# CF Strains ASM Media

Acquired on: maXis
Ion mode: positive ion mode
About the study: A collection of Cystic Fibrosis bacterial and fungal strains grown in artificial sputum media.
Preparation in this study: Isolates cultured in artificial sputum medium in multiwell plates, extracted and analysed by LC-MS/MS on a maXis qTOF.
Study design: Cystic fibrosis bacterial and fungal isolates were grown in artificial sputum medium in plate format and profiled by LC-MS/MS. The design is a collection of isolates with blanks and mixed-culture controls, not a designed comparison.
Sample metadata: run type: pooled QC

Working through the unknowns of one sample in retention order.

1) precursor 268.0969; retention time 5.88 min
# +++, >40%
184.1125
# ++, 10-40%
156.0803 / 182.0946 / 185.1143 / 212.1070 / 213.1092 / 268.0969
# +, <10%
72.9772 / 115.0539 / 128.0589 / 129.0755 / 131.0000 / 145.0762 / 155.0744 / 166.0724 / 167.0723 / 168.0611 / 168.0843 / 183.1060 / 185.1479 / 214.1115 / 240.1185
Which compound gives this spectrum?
Tentative composition C16H14NO3+. (p = 0.85).
Assigned peaks: 115.0539 C9H7+ (C7H7NO3 lost); 156.0803 C11H10N+ (C5H4O3 lost); 184.1125 C13H14N+ (C3O3 lost); 212.1070 C14H14NO+ (C2O2 lost); 268.0969 precursor
Ranked candidates for C16H15NO4 [M+H-H2O]+: Coumarin 343, O=C(O)c1cc2cc3c4c(c2oc1=O)CCCN4CCC3, p=30%; something else, p=70%

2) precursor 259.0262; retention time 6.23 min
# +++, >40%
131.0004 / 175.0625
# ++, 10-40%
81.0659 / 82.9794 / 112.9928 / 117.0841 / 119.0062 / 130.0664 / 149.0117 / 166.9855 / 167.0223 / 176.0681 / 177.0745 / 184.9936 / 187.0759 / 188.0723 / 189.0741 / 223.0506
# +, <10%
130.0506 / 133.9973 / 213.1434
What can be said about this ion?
Precursor loses HCl to 223.0506.

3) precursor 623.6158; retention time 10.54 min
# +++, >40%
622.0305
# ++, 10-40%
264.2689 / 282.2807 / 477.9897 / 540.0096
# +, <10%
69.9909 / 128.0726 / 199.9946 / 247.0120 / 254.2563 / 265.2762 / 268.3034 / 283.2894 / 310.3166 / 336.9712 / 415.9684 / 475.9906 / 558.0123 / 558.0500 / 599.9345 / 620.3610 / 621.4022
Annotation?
Tentative composition C40H80NO3+. The selected precursor is its M+1 isotope peak.

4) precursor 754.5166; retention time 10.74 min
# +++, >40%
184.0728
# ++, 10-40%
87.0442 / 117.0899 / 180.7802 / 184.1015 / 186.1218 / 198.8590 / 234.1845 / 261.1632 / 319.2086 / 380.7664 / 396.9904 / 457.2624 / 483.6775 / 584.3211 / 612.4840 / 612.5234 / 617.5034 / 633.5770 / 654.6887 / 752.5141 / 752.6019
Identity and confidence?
By mass alone: 87.0442 C4H7O2+.

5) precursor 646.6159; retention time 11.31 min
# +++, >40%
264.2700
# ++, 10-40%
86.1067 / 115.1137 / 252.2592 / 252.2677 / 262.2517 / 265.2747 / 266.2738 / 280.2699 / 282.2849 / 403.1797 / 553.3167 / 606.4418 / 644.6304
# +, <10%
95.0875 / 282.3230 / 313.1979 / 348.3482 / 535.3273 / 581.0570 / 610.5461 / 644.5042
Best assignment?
C42H80NO3+; most likely C42H79NO3 as [M+H]+. No structure assigned.
